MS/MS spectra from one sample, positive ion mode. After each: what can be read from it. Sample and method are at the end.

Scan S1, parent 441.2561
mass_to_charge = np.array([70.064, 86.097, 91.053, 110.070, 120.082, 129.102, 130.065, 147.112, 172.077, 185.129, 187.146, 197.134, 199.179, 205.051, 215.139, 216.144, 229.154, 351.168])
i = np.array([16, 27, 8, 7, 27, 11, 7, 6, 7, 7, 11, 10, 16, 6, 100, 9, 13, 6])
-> By mass alone: 147.112 C6H15N2O2+, 130.065 C9H8N+, 129.102 C6H13N2O+. Formula: undetermined. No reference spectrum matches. It comes off at 209 s.

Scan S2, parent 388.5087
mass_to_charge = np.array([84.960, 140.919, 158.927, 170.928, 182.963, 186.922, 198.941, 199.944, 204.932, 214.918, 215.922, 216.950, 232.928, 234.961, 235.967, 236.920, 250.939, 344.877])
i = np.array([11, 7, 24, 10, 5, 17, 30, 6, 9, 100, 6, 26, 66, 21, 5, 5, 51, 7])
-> Likely inorganic or metal-containing ion. Confidence 0.80. It comes off at 11 s.

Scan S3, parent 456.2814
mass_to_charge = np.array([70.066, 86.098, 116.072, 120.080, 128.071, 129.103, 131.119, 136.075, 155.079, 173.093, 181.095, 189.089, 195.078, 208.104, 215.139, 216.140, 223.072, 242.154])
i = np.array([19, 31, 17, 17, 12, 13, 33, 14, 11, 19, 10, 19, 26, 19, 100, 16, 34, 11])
ion = ["", "", "", "C8H10N+", "C6H10NO2+", "C6H13N2O+", "C6H15N2O+", "C6H8N4+•", "C5H9N5O+•", "C7H13N2O3+", "", "", "", "C5H14N5O4+", "C10H19N2O3+", "", "C10H11N2O4+", "C16H20NO+"]
-> Best ion formula, uncertain: C21H38N5O6+. Confidence 0.67. It comes off at 160 s.

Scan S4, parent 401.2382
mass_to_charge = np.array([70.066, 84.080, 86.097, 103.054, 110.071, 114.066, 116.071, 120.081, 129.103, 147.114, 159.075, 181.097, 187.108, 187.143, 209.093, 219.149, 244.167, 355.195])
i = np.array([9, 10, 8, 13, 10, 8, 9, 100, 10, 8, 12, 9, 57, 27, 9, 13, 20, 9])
ion = ["C4H8N+", "C5H10N+", "C5H12N+", "C8H7+", "C5H8N3+", "C4H8N3O+", "C5H10NO2+", "C8H10N+", "C6H13N2O+", "", "", "C9H13N2O2+", "C8H15N2O3+", "C9H19N2O2+", "C10H13N2O3+", "C13H19N2O+", "C11H22N3O3+", ""]
-> Likely formula C18H32N4O6 ([M+H]+, ion C18H33N4O6+). This scan alone may not settle the call. Confidence 0.71. It comes off at 147 s.

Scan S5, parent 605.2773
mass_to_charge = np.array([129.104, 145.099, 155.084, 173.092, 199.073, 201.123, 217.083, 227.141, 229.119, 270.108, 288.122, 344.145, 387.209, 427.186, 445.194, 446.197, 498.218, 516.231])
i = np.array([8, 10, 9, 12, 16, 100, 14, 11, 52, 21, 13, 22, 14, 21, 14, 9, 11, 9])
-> By mass alone: 173.092 C7H13N2O3+. Formula: undetermined. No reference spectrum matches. It comes off at 143 s.

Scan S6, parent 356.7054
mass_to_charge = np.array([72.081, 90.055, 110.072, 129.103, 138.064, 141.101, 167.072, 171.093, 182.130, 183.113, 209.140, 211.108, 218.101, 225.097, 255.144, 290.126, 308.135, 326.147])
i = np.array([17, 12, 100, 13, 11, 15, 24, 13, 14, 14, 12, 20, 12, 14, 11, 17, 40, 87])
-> By mass alone: 110.072 C5H8N3+, 90.055 C3H8NO2+. Commonly read as 110.072 (histidine immonium), though other structures fit. Formula: undetermined. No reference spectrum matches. It comes off at 148 s.

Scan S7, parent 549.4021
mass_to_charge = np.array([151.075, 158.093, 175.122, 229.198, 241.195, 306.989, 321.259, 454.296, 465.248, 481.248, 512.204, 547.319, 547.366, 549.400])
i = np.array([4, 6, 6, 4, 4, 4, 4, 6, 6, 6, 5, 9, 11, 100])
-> Best ion formula, uncertain: C30H53N4O5+. This scan alone may not settle the call. It comes off at 292 s.

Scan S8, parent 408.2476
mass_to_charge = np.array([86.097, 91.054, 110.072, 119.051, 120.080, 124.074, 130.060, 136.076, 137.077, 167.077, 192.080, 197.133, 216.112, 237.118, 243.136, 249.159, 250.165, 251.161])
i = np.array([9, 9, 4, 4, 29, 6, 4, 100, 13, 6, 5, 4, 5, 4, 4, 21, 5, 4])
ion = ["C5H12N+", "C7H7+", "", "", "C8H10N+", "", "", "C8H10NO+", "", "", "C14H10N+", "", "", "", "", "", "", ""]
-> [M+H]+ of C21H33N3O5; a weak lead is Neurotensin 11-13, CCC(C)C(NC(=O)C(N)Cc1ccc(O)cc1)C(=O)NC(CC(C)C)C(=O)O or something close to it. Confidence 0.52. It comes off at 212 s.
Ranked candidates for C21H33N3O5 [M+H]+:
Tyr-Leu-Leu, CC(C)CC(NC(=O)C(CC(C)C)NC(=O)C(N)Cc1ccc(O)cc1)C(=O)O, p=17%
Neurotensin 11-13, CCC(C)C(NC(=O)C(N)Cc1ccc(O)cc1)C(=O)NC(CC(C)C)C(=O)O, p=5%
Tyr-Leu-Ile, CCC(C)C(NC(=O)C(CC(C)C)NC(=O)C(N)Cc1ccc(O)cc1)C(=O)O, p=4%
other, p=74%

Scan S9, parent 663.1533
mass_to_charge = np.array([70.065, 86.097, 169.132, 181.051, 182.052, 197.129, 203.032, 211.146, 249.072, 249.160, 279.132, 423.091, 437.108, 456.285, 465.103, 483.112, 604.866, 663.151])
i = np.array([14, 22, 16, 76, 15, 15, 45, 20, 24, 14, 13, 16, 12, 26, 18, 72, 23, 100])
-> By mass alone: 86.097 C5H12N+, 70.065 C4H8N+. Commonly read as 86.097 (leucine or isoleucine immonium), 70.065 (proline immonium), though other structures fit. Formula: undetermined. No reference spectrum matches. It comes off at 225 s.

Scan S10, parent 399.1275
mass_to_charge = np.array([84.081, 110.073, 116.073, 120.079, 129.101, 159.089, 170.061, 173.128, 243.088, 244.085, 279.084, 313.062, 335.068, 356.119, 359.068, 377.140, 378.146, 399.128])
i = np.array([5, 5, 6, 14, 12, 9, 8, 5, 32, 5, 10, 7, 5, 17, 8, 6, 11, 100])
ion = ["C5H10N+", "", "", "C6H11NNa+", "C6H13N2O+", "C8H12N2Na+", "", "", "C12H11N4O2+", "C14H11N3Na+", "C12H16NaO6+", "", "", "", "", "", "", "C17H20N4NaO6+ (precursor)"]
-> Tentatively Riboflavin, Cc1cc2nc3c(=O)[nH]c(=O)nc-3n(CC(O)C(O)C(O)CO)c2cc1C (C17H20N4O6, [M+Na]+). Class: Pteridines and derivatives. Confidence 0.58. It comes off at 179 s.
Ranked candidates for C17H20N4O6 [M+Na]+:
Riboflavin, Cc1cc2nc3c(=O)[nH]c(=O)nc-3n(CC(O)C(O)C(O)CO)c2cc1C, p=58%
other, p=42%

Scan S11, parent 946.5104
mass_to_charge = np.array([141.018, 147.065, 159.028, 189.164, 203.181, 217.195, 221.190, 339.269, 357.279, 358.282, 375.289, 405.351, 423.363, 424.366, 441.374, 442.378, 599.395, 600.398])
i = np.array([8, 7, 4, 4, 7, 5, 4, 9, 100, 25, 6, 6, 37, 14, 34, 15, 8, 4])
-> By mass alone: 147.065 C6H11O4+, 141.018 C6H5O4+. Formula: undetermined. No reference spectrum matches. It comes off at 320 s.

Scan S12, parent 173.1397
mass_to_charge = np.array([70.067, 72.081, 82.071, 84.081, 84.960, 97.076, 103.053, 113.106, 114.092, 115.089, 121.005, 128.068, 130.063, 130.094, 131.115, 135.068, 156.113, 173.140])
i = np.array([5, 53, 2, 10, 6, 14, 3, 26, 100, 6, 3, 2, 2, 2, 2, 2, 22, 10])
ion = ["", "C4H10N+", "", "C5H10N+ (C2H7N3O lost)", "", "C5H9N2+ (C2H8N2O lost)", "", "", "C6H12NO+ from *CCCCNC(C)=O", "", "", "", "", "", "", "", "C7H14N3O+ (NH3 lost)", "C7H17N4O+ (precursor)"]
-> [M+H]+ of C7H16N4O, probably Acetylagmatine, CC(=O)NCCCCNC(=N)N. Confidence 0.78. It comes off at 20 s.
Ranked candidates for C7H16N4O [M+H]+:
Acetylagmatine, CC(=O)NCCCCNC(=N)N, p=78%
other, p=22%

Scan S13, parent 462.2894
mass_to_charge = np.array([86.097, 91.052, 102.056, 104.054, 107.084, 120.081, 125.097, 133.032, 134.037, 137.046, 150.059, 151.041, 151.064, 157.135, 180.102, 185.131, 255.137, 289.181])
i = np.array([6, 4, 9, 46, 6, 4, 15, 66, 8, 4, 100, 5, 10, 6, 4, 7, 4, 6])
ion = ["C5H12N+", "", "", "C4H10NS+", "", "C8H10N+", "C8H13O+", "C5H9O2S+", "", "", "C5H12NO2S+", "", "", "", "C10H14NO2+", "", "", ""]
-> Best ion formula, uncertain: C23H44NO6S+. Confidence 0.52. It comes off at 233 s.

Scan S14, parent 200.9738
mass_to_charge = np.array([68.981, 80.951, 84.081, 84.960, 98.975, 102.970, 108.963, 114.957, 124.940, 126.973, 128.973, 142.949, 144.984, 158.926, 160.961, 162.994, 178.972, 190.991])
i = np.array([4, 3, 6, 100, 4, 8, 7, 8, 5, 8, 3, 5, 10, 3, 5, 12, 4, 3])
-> Likely inorganic or metal-containing ion. Confidence 0.65. It comes off at 11 s.

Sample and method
Species: Acinonyx jubatus
Acquired on: maXis
Preparation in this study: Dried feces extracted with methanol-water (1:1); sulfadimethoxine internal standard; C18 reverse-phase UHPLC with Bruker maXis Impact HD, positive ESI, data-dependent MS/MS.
Run details: health: healthy; material: feces; treatment: original diet (Special Beef); method: C18 positive ESI maXis
Dataset: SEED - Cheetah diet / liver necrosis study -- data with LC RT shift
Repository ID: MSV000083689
